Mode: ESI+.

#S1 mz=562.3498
86.0970 11 C5H12N+
104.1071 100 C5H14NO+
146.9821 5 C2H5NaO4P+
184.0733 4
379.2793 4 C21H40NaO4+
503.2736 77 C23H45NaO8P+ (loss of C3H9N)
504.2744 5
544.3388 2
562.3464 75 precursor
-> A weak lead: LPC 18:0;O, C26H54NO8P, [M+Na]+. Eluted at 25.8 min.

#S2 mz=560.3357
86.0961 5 C5H12N+
104.1071 64 C5H14NO+
184.0728 89 C5H15NO4P+
501.2572 3
524.3126 8 C28H47NO6P+ (loss of 2 H2O)
542.3234 100 C28H49NO7P+ (loss of H2O)
543.3256 10
560.3302 3 precursor
-> Probably LPC 20:4;O, C28H50NO8P, as [M+H]+. Eluted at 24.8 min.

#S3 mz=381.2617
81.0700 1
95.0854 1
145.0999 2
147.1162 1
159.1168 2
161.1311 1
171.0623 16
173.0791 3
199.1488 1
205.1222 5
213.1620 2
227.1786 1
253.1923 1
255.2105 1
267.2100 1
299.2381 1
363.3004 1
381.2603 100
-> Fragments with one fitting formula: 159.1168 C12H15+, 147.1162 C11H15+, 95.0854 C7H11+, 81.0700 C6H9+. Eluted at 24.4 min.

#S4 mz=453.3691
81.0689 8 C6H9+
137.0932 5
181.1575 5 C12H21O+
187.0353 6
196.1677 7
208.1674 15
209.2009 8 C13H25N2+
210.1844 100 C13H24NO+
211.1850 5
226.1802 7 C13H24NO2+
227.1658 5
227.2106 59 C13H27N2O+
228.2123 5
335.2512 5
417.3461 10 C26H45N2O2+ (loss of 2 H2O)
435.3578 7 C26H47N2O3+ (loss of H2O)
436.3463 7
453.3664 8 precursor
-> Best ion formula, uncertain: C26H49N2O4+. Eluted at 25.6 min.

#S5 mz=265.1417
57.0701 5 C4H9+
135.0431 11 C8H7O2+
153.0537 9 C8H9O3+
167.0687 16
191.1057 3
223.1321 100 C13H19O3+ (loss of C2H2O)
-> Ion C15H21O4+, likely [M+H]+ of C15H20O4; structure open. Eluted at 24.6 min.

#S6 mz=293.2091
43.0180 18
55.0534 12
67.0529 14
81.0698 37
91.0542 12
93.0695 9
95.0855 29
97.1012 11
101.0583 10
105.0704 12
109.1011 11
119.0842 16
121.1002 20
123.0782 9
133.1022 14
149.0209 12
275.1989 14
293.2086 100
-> Losses from the precursor: H2O to 275.1989. Fragments with one fitting formula: 121.1002 C9H13+, 109.1011 C8H13+, 97.1012 C7H13+, 95.0855 C7H11+, 93.0695 C7H9+, 91.0542 C7H7+, 81.0698 C6H9+, 55.0534 C4H7+, 43.0180 C2H3O+. Eluted at 25.7 min.

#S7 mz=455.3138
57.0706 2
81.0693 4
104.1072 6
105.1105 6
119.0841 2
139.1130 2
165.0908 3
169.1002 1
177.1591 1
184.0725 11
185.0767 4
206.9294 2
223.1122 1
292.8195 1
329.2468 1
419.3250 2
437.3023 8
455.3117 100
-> Losses from the precursor: H2O to 437.3023. Fragments with one fitting formula: 169.1002 C13H13+, 104.1072 C5H14NO+, 81.0693 C6H9+, 57.0706 C4H9+. Eluted at 25.3 min.

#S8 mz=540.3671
60.0810 1
86.0967 3 C5H12N+
104.1070 59 C5H14NO+
184.0726 54 C5H15NO4P+
258.1090 1
522.3542 11 C26H53NO7P+ (loss of H2O)
540.3652 100 precursor
-> Ion C26H55NO8P+, likely [M+H]+ of C26H54NO8P; structure open. Class: Glycerophospholipids. Eluted at 25.7 min.

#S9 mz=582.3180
86.0959 9 C5H12N+
104.1069 89 C5H14NO+
146.9814 3
297.1222 2
399.2481 10
523.2419 100 C25H41NaO8P+ (loss of C3H9N)
524.2455 8
582.3152 71 precursor
-> A weak lead: PC 20:3, C28H50NO8P, [M+Na]+. Eluted at 24.8 min.

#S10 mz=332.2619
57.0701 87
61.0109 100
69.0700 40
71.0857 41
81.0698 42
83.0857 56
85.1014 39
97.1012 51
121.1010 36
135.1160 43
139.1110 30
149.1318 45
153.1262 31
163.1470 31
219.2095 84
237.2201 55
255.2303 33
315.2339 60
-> Tentative formulas, best first: C18H38NO2S+ (score 0.57, explains 100%). If right, neutral C18H37NO2S, [M+H]+. Under C18H38NO2S+: assigned ions: 315.2339 C18H35O2S+, 255.2303 C16H31O2+, 237.2201 C16H29O+, 219.2095 C16H27+, 163.1470 C12H19+, 153.1262 C10H17O+, 149.1318 C11H17+, 139.1110 C9H15O+, 135.1160 C10H15+, 121.1010 C9H13+, 97.1012 C7H13+, 85.1014 C6H13+, 83.0857 C6H11+, 81.0698 C6H9+, 71.0857 C5H11+, 69.0700 C5H9+, 61.0109 C2H5S+, 57.0701 C4H9+. Losses from the precursor: NH3 to 315.2339. Eluted at 25.4 min.

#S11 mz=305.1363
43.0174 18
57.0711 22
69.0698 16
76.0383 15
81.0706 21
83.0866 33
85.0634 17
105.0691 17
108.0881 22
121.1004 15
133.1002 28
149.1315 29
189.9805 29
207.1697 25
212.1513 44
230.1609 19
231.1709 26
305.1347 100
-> Composition C15H22NaO5+; not identified further. Eluted at 24.6 min.

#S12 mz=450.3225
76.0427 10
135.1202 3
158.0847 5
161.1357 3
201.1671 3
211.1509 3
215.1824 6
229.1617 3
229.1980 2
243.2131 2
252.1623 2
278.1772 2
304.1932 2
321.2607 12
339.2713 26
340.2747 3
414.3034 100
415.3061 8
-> Composition C26H44NO5+; not identified further. This scan alone may not settle the call. Eluted at 25.0 min.

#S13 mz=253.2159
41.0394 19 C3H5+
43.0547 19 C3H7+
55.0540 18 C4H7+
57.0707 100 C4H9+
67.0545 36 C5H7+
81.0682 20
83.0850 14 C6H11+
87.0801 15 C5H11O+
95.0844 36 C7H11+
107.0837 18
109.1000 22 C8H13+
110.9877 15
113.0606 12
119.0815 19
123.1178 18
135.1175 28 C10H15+
163.0023 12
238.0678 16
-> Ion C16H29O2+, likely [M+H]+ of C16H28O2; structure open. Eluted at 25.8 min.

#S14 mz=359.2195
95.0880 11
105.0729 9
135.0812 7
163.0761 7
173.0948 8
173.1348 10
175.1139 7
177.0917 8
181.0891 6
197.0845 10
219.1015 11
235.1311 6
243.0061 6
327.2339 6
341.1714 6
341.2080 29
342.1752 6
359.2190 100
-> Best ion formula, uncertain: C20H32NaO4+. Eluted at 24.3 min.

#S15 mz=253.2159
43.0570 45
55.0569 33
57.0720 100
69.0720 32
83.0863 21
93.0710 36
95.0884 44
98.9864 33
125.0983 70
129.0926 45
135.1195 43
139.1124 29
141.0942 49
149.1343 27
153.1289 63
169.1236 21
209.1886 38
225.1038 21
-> Best ion formula, uncertain: C16H29O2+. Some main peaks are unassigned, so the spectrum may be mixed. Eluted at 24.3 min.

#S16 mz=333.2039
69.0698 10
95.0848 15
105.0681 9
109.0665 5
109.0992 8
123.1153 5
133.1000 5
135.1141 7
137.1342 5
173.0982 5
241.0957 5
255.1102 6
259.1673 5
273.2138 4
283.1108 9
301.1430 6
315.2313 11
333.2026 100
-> Best ion formula, uncertain: C18H30NaO4+. Eluted at 25.8 min.

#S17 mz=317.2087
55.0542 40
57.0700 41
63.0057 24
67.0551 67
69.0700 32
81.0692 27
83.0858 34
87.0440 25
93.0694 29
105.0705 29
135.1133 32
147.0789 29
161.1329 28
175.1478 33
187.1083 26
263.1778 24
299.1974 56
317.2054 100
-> Tentative formulas, best first: C18H30NaO3+ (score 0.41, explains 87%); C15H29N2O5+ (score 0.19, explains 78%). Losses from the precursor: H2O to 299.1974, 3 H2O to 263.1778. Fragments with one fitting formula: 161.1329 C12H17+, 105.0705 C8H9+, 93.0694 C7H9+, 87.0440 C4H7O2+, 83.0858 C6H11+, 81.0692 C6H9+, 69.0700 C5H9+, 67.0551 C5H7+, 57.0700 C4H9+, 55.0542 C4H7+. Eluted at 25.4 min.

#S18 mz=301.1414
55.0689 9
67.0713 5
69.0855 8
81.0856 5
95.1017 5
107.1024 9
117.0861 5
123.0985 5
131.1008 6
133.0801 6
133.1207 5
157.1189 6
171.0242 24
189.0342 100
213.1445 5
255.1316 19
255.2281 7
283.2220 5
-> Best ion formula, uncertain: C16H22NaO4+. This scan alone may not settle the call. Some main peaks are unassigned, so the spectrum may be mixed. Eluted at 24.3 min.

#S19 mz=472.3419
60.0812 21 C3H10N+
67.0552 12
81.0699 11 C6H9+
85.0286 27 C4H5O2+
91.0534 9 C7H7+
95.0826 5
107.0852 5 C8H11+
109.1007 9 C8H13+
135.1166 5 C10H15+
145.1017 4 C11H13+
173.1267 5
174.0891 5
287.1539 6
290.9668 5
330.0621 5
383.2516 4
440.1967 5
472.3416 100 precursor
-> Best ion formula, uncertain: C29H46NO4+. Eluted at 25.7 min.

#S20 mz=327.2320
43.0177 50 C2H3O+
55.0545 64 C4H7+
69.0695 51 C5H9+
81.0695 47 C6H9+
93.0678 51
95.0489 65 C6H7O+
95.0847 100 C7H11+
105.0709 66
107.0854 69 C8H11+
109.1005 89 C8H13+
117.0689 49 C9H9+
119.0837 91
121.1012 82 C9H13+
131.0848 66 C10H11+
133.1012 70 C10H13+
145.1001 96 C11H13+
175.1469 69 C13H19+
327.2304 70 precursor
-> Composition C22H31O2+; not identified further. Eluted at 25.8 min.
Candidates, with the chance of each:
20% Medrysone, CC(=O)C1CCC2C3CC(C)C4=CC(=O)CCC4(C)C3C(O)CC12C as [M+H-H2O]+
10% CC(C=CC=C(C)C=CC1C(C)=CC(O)CC1(C)C)=CC=CC=O as [M+H]+
8% CC(C=CC=C(C)C=CC12OC1(C)CCCC2(C)C)=CC=CC=O as [M+H]+
6% CC(C=CC1=C(C)C2CCC2CC1(C)C)=CC=CC(C)=CC(=O)O as [M+H]+
3% CCC1CCC2(CC2)C(C=CC(C)=CC=CC(C)=CC(=O)O)=C1C as [M+H]+
53% none of these

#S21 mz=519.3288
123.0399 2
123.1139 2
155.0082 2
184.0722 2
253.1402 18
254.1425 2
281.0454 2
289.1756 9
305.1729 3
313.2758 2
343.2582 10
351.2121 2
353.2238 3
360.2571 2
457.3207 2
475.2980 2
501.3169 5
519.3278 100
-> Losses from the precursor: H2O to 501.3169. Eluted at 25.8 min.

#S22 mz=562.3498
86.0965 4 C5H12N+
104.1071 64 C5H14NO+
184.0731 54 C5H15NO4P+
185.0775 3
186.0778 2
526.3312 7 C28H49NO6P+ (loss of 2 H2O)
544.3383 100 C28H51NO7P+ (loss of H2O)
545.3425 11
562.3448 5 precursor
-> Probably PC 20:2, C28H52NO8P, as [M+H]+. Eluted at 25.2 min.

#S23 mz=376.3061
43.0180 10 C2H3O+
45.0340 25 C2H5O+
57.0700 12 C4H9+
69.0701 9 C5H9+
83.0858 16 C6H11+
89.0596 34
93.0693 8 C7H9+
95.0855 39 C7H11+
97.0646 8 C6H9O+
107.0857 18 C8H11+
109.1011 21 C8H13+
121.1012 19 C9H13+
135.1165 100 C10H15+
149.1313 11 C11H17+
151.0956 41 C6H15O4+
153.1271 24 C10H17O+
191.1785 15 C14H23+
209.1884 8
-> Ion C20H42NO5+, likely [M+NH4]+ of C20H38O5; structure open. Eluted at 24.2 min.

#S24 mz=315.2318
69.0698 10 C5H9+
93.0695 10 C7H9+
117.0702 12 C9H9+
129.0707 8 C10H9+
131.0850 12 C10H11+
143.0854 14 C11H11+
171.1172 9 C13H15+
187.1112 100 C13H15O+
199.1107 17 C14H15O+
213.1255 11
227.1409 10
239.1786 8 C18H23+ (loss of C3H8O2)
241.0961 12
241.1936 19 C18H25+ (loss of C3H6O2)
255.1126 16
269.1894 11 C19H25O+ (loss of C2H6O)
283.1078 8
315.2275 16
-> Best ion formula, uncertain: C21H31O2+. This spectrum alone may not be enough to confirm it. Eluted at 25.2 min.
Candidates, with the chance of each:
26% Alfaxalone, CC(=O)C1CCC2C3CCC4CC(O)CCC4(C)C3C(=O)CC12C as [M+H-H2O]+
5% 21-Hydroxypregnenolone, CC12CCC(O)CC1=CCC1C2CCC2(C)C(C(=O)CO)CCC12 as [M+H-H2O]+
4% CC(=O)C1=CC(O)C2C3CCC4CC(O)CCC4(C)C3CCC12C as [M+H-H2O]+
4% CC(=O)C12OC1CC1C3CCC4CC(O)CCC4(C)C3CCC12C as [M+H-H2O]+
3% 16-Dehydropregnenolone, CC(=O)C1=CCC2C3CC=C4CC(O)CCC4(C)C3CCC12C as [M+H]+
58% none of these

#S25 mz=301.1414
55.0549 34 C4H7+
67.0550 73 C5H7+
71.0495 42 C4H7O+
81.0705 100 C6H9+
93.0702 48 C7H9+
95.0853 37 C7H11+
105.0700 38 C8H9+
107.0861 43 C8H11+
117.0696 57 C9H9+
119.0853 32 C9H11+
129.0691 56 C10H9+
131.0839 86
143.0858 52 C11H11+
157.1011 44 C12H13+
171.1154 37 C13H15+
185.0970 37 C13H13O+
255.1124 67
301.1415 80 precursor
-> Best ion formula, uncertain: C16H22NaO4+. Eluted at 25.0 min.

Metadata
Organism or sample type: Homo sapiens
Mass spectrometer: 6545 Q-TOF LC/MS
Project: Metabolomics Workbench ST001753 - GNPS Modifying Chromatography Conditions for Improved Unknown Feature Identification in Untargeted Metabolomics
Keywords: GNPS
